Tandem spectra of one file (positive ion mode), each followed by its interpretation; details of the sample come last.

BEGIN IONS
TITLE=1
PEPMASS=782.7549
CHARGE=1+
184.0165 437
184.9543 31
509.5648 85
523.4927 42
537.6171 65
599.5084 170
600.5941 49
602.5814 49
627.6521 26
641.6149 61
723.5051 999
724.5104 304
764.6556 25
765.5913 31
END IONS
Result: Tentative composition C49H100NO5+. A better scan would help confirm this. Some main peaks are unassigned, so the spectrum may be mixed. tR 70.4 min.

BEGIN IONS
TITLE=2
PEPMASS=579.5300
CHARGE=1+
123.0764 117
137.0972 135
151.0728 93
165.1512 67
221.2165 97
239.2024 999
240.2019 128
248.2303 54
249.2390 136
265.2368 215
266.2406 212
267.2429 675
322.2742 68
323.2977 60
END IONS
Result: The ion is C37H71O4+. A better scan would help confirm this. tR 70.5 min.

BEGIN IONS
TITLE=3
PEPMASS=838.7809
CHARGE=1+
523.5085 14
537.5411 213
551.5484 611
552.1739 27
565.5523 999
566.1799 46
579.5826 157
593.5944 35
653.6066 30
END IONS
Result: Tentative composition C52H104NO6+. tR 70.5 min.
Fragment ions: 565.5523: C37H73O3+

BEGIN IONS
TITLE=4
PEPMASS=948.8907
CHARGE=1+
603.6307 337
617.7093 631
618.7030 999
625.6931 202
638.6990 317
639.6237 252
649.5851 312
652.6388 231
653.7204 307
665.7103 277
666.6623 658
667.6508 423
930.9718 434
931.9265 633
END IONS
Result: The ion is C60H118NO6+. tR 70.5 min.

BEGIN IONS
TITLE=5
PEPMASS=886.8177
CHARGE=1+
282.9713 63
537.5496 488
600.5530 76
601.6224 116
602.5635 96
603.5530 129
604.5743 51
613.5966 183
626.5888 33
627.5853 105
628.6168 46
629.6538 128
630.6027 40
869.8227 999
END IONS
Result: Tentative composition C57H108NO5+. tR 70.6 min.

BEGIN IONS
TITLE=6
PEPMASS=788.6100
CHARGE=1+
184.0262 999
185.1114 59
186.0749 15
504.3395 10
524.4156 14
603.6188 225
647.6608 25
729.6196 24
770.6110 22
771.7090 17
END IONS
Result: Tentative composition C44H87NO8P+. A better scan would help confirm this. Some main peaks are unassigned, so the spectrum may be mixed. tR 70.6 min.

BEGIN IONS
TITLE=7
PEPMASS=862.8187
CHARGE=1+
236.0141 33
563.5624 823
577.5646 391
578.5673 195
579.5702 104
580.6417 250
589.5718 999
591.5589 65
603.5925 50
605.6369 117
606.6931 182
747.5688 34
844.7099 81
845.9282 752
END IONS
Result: Tentative composition C55H108NO5+. A better scan would help confirm this. tR 70.7 min.

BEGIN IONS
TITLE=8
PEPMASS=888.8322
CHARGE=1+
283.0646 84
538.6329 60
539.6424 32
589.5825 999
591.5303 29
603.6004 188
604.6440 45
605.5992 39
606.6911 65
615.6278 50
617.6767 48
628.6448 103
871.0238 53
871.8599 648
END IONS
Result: Tentative composition C57H110NO5+. A better scan would help confirm this. tR 70.7 min.

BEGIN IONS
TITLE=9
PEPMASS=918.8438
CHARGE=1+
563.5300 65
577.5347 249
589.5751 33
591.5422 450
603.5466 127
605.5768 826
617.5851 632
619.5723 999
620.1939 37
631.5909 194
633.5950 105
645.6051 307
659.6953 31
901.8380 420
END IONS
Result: Tentative composition C58H112NO6+. tR 70.8 min.

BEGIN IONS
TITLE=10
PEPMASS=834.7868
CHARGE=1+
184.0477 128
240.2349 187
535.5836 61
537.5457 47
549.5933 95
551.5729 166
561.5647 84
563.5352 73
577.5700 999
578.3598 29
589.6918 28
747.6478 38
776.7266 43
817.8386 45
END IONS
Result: Tentative composition C53H104NO5+. A better scan would help confirm this. Some main peaks are unassigned, so the spectrum may be mixed. tR 70.8 min.

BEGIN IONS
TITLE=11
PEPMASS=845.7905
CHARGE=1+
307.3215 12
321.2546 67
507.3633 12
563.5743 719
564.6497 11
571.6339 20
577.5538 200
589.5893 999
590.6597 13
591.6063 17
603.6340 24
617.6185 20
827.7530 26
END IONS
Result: Tentative composition C55H105O5+. tR 70.9 min.
Fragment ions: 563.5743: C38H75O2+; 577.5538: C38H73O3+; 589.5893: C40H77O2+

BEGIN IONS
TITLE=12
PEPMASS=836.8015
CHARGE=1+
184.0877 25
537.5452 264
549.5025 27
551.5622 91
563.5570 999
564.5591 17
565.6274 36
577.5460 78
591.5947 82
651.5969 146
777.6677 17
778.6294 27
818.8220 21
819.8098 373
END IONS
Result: Tentative composition C53H106NO5+. A better scan would help confirm this. tR 71.0 min.

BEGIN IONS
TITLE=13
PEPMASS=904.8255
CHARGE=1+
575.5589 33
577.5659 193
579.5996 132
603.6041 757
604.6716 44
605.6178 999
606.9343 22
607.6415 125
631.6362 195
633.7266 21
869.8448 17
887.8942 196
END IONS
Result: Tentative composition C57H110NO6+. A better scan would help confirm this. tR 71.0 min.

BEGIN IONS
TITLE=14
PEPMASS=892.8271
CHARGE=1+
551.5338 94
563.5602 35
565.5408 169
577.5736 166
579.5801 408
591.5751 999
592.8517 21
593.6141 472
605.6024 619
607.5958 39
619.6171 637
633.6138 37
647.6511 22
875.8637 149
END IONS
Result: Tentative composition C56H110NO6+. tR 71.0 min.

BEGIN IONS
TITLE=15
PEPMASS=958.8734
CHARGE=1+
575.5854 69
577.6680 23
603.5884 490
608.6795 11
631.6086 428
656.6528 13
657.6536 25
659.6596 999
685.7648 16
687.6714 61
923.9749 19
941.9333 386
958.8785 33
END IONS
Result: The ion is C61H116NO6+. A better scan would help confirm this. tR 71.1 min.

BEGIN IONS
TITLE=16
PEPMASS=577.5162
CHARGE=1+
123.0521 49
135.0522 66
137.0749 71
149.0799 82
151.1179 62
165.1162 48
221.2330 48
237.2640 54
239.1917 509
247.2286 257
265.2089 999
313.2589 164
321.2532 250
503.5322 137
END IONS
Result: Tentative composition C37H69O4+. tR 71.1 min.

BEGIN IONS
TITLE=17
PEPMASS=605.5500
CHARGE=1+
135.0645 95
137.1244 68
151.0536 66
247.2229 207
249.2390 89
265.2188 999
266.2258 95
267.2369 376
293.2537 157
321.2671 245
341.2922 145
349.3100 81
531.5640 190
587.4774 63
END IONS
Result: Tentative composition C39H73O4+. A better scan would help confirm this. tR 71.2 min.

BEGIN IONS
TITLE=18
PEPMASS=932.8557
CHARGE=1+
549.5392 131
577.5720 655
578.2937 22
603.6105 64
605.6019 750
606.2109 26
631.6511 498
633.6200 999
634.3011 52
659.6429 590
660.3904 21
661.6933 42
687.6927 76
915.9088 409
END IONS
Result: The ion is C59H114NO6+. A better scan would help confirm this. tR 71.2 min.

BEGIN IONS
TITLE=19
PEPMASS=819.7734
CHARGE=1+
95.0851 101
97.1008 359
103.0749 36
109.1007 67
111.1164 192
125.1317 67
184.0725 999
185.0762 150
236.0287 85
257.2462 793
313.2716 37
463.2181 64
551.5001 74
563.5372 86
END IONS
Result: Small ions: 125.1317 C9H17+, 111.1164 C8H15+, 109.1007 C8H13+, 97.1008 C7H13+, 95.0851 C7H11+. tR 71.3 min.

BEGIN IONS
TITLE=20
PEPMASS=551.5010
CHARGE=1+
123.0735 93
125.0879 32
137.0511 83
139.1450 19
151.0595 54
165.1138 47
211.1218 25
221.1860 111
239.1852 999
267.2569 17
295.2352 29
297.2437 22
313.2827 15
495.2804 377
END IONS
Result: The ion is C35H67O4+. A better scan would help confirm this. tR 71.3 min.

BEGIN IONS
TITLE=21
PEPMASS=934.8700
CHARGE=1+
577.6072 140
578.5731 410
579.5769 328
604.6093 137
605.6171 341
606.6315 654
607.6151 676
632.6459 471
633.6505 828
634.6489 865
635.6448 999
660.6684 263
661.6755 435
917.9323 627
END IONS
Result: Tentative composition C59H116NO6+. A better scan would help confirm this. tR 71.4 min.

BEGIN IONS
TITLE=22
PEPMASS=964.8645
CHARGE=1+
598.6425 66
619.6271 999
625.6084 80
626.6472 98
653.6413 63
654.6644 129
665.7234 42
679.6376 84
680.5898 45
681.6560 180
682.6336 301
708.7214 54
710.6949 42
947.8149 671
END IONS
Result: Tentative composition C63H114NO5+. This ion alone may not settle the call. tR 71.4 min.

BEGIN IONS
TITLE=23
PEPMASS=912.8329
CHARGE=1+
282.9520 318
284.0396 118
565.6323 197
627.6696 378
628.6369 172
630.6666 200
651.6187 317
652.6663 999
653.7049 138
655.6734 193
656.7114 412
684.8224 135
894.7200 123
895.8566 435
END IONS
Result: Tentative composition C59H110NO5+. This ion alone may not settle the call. tR 71.4 min.

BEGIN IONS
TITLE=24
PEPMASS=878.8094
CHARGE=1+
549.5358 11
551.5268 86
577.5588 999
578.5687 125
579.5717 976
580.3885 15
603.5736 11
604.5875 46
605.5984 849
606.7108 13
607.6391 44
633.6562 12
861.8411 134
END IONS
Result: Tentative composition C55H108NO6+. tR 71.4 min.

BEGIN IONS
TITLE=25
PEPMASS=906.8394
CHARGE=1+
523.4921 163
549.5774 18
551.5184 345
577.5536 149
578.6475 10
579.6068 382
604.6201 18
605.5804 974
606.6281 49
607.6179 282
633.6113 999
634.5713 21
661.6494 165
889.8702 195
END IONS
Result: Tentative composition C57H112NO6+. A better scan would help confirm this. tR 71.5 min.

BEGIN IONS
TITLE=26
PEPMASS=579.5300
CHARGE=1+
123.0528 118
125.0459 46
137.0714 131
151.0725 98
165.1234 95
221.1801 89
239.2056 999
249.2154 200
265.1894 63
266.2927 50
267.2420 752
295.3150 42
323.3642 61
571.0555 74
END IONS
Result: The ion is C37H71O4+. A better scan would help confirm this. tR 71.5 min.

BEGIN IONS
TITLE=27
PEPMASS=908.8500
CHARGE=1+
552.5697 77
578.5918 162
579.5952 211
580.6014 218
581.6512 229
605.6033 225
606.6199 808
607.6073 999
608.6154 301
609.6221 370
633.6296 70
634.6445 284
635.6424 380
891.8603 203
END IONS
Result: Tentative composition C57H112NO6+. What was isolated is the M+2 isotope of that ion. tR 71.7 min.

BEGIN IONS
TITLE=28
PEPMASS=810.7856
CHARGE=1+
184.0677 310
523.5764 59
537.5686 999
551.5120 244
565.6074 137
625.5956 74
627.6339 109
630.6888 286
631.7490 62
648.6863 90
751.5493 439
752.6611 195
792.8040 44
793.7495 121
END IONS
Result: Tentative composition C51H104NO5+. tR 71.7 min.

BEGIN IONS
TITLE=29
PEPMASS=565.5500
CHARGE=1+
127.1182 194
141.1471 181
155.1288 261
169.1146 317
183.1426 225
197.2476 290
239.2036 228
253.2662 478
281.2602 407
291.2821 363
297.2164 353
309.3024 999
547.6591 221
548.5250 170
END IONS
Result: Losses from the precursor: NH3 to 548.5250. Small ions: 155.1288 C7H15N4+. tR 71.7 min.

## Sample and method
Sample origin: Homo sapiens
MS platform: LTQ Orbitrap Velos
Study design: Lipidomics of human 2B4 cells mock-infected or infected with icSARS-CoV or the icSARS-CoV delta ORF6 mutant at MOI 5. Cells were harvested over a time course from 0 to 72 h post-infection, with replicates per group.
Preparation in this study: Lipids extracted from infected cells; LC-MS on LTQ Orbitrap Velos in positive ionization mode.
Dose: MOI 5
Treatment: mock infection
Material: cells
Method: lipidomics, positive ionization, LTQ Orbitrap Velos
Time: 72 h post-infection
Strain: 2B4
Study: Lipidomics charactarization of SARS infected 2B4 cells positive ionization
Tags: proteomics
